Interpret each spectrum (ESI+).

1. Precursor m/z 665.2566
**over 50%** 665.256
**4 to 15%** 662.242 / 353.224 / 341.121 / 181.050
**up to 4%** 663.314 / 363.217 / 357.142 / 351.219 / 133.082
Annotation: Composition C34H42NaO12+; not identified further. This ion alone may not settle the call. It comes off at 199 s.

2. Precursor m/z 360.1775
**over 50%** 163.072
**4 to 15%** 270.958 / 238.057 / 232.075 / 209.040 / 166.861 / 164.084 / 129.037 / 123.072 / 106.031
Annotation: Ion formula probably C20H26NO5+. This ion alone may not settle the call. Some main peaks are unassigned, so the spectrum may be mixed. It comes off at 44 s.

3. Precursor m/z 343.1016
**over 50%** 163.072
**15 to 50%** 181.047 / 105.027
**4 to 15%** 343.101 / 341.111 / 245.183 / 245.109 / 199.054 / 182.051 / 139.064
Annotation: Ion formula probably C15H19O9+. Possibly formed in the source. Some main peaks are unassigned, so the spectrum may be mixed. It comes off at 199 s.

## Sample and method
MS platform: maXis
Run type: blank
Title: DrugMetabolism
MassIVE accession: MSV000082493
